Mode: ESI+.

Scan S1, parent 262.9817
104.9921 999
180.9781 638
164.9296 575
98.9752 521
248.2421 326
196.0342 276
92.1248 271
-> Likely inorganic or metal-containing ion. Estimated probability 0.80. Elutes at 12.0 min. Energy setting: 35.

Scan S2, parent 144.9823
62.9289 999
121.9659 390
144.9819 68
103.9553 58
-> Likely inorganic or metal-containing ion. Estimated probability 0.80. Elutes at 12.0 min. Energy setting: 35.

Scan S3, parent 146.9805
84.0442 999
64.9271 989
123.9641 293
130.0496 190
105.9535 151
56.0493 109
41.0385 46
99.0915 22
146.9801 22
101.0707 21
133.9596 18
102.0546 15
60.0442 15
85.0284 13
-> Formula: undetermined. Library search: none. The spectrum may be mixed. Elutes at 12.0 min. Energy setting: 35.

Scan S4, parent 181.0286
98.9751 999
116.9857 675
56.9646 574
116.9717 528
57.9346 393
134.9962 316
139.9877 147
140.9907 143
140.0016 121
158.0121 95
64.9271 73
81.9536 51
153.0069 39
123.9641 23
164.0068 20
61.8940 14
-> Likely inorganic or metal-containing ion. Estimated probability 0.80. Elutes at 12.0 min. Energy setting: 35.

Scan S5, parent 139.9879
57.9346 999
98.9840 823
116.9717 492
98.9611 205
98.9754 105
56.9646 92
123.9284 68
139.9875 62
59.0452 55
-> Likely inorganic or metal-containing ion. Estimated probability 0.80. The spectrum may be mixed. Elutes at 12.0 min. Energy setting: 35.

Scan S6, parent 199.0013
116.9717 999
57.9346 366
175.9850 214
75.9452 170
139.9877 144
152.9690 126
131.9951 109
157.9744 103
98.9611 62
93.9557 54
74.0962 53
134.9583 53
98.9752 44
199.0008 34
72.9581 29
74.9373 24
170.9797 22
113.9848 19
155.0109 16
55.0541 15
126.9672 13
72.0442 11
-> Likely inorganic or metal-containing ion. Estimated probability 0.80. Elutes at 12.0 min. Energy setting: 35.

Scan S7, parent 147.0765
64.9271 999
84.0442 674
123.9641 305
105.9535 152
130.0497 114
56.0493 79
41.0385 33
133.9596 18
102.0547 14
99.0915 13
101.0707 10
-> Composition C5H11N2O3+; not identified further. Some main peaks are unassigned, so the spectrum may be mixed. The spectrum may be mixed. Elutes at 12.0 min. Energy setting: 35.

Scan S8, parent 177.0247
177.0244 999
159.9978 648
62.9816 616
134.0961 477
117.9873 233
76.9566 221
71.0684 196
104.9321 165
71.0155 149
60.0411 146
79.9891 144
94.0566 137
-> Neutral losses: NH3 to 159.9978. Formula: undetermined. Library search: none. Elutes at 12.0 min. Energy setting: 35.

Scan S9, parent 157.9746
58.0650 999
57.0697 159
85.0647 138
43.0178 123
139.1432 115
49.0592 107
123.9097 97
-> Formula: undetermined. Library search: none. Elutes at 12.0 min. Energy setting: 35.

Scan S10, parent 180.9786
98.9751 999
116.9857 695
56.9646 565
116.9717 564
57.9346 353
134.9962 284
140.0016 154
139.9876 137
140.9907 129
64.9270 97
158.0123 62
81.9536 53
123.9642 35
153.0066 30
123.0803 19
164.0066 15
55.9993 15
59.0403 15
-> Likely inorganic or metal-containing ion. Estimated probability 0.80. The spectrum may be mixed. Elutes at 12.1 min. Energy setting: 35.

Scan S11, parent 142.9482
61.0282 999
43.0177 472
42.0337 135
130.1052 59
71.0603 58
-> Formula: undetermined. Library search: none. Elutes at 12.1 min. Energy setting: 35.

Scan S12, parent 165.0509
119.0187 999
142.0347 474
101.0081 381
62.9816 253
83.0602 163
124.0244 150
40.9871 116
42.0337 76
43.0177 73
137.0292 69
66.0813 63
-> Likely magnesium adduct ion: MgC6H9N2O2+. Estimated probability 0.65. Elutes at 12.1 min. Energy setting: 35.

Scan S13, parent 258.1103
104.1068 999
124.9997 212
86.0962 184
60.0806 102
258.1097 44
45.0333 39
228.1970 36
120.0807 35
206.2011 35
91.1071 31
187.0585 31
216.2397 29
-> Ranked ion formulas (unconfirmed): C8H21NO6P+ (74% of fragment height); C10H21KNO4+ (74% of fragment height). If C8H21NO6P+: peaks explained: 124.9997 C2H6O4P+, 104.1068 C5H14NO+, 86.0962 C5H12N+, 60.0806 C3H10N+. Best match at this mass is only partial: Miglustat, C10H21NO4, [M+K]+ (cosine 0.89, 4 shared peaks). Elutes at 12.1 min. Energy setting: 35.

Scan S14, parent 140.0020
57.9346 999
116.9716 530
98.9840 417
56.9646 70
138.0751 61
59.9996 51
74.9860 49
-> Likely inorganic or metal-containing ion. Estimated probability 0.80. Elutes at 12.1 min. Energy setting: 35.

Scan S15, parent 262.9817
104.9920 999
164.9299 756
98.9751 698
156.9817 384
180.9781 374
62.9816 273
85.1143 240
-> Likely inorganic or metal-containing ion. Estimated probability 0.80. Elutes at 12.1 min. Energy setting: 35.

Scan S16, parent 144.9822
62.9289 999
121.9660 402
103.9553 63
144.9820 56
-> Likely inorganic or metal-containing ion. Estimated probability 0.80. Elutes at 12.1 min. Energy setting: 35.

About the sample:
Sample origin: Homo sapiens
Instrument: Thermo Orbitrap Fusion Lumos Tribrid
Study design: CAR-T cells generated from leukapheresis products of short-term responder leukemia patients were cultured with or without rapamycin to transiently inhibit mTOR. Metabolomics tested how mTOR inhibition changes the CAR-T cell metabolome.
Run details: material: CAR-T cells; treatment: untreated control; health: leukemia, short-term responder to CD19 CAR T therapy; method: HILIC positive mode; outcome: Short term responders
Title: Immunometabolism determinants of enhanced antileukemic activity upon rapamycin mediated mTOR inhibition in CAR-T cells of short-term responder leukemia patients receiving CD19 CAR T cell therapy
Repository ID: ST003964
